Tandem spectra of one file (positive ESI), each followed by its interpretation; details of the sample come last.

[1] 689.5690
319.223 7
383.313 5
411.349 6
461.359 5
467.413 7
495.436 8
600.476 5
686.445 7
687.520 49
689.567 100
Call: Composition C41H78NaO6+; not identified further. tR 11.5 min.

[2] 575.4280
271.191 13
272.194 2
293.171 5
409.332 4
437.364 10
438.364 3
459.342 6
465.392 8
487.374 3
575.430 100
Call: Composition C33H60NaO6+; not identified further. tR 11.2 min.

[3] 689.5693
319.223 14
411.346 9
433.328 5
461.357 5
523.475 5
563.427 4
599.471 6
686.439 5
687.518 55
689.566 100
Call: Composition C41H78NaO6+; not identified further. tR 11.5 min.

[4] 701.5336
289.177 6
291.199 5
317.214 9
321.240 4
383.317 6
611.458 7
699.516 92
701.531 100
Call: Best ion formula, uncertain: C41H74NaO7+. This scan alone may not settle the call. tR 11.5 min.

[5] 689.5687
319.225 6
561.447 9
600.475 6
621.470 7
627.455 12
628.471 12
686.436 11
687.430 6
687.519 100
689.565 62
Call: Best ion formula, uncertain: C41H78NaO6+. This scan alone may not settle the call. Some main peaks are unassigned, so the spectrum may be mixed. tR 11.4 min.

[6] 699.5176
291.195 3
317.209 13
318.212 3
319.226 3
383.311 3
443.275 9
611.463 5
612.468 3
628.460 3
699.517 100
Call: Best ion formula, uncertain: C41H72NaO7+. Estimated probability 0.69. tR 11.4 min.
Fragment ions: 699.517 precursor; 611.463 C37H64NaO5+ (loss of C4H8O2); 443.275 C25H40NaO5+; 383.311 C21H44NaO4+; 319.226 C20H31O3+; 317.209 C18H30NaO3+; 291.195 C18H27O3+

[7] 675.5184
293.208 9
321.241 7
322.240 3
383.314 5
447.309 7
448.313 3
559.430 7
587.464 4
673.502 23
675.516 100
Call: Best ion formula, uncertain: C39H72NaO7+. This scan alone may not settle the call. tR 11.5 min.

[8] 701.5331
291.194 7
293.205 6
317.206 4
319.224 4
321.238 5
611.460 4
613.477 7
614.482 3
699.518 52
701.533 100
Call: Best ion formula, uncertain: C41H74NaO7+. This scan alone may not settle the call. tR 11.5 min.

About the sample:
Source given for the study: food metagenome
MS platform: maXis
Material: food and beverage
Method: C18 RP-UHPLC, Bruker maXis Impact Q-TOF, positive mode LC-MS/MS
Extract: ethanol
Study: Global Foodomics dataset 3500
Accession: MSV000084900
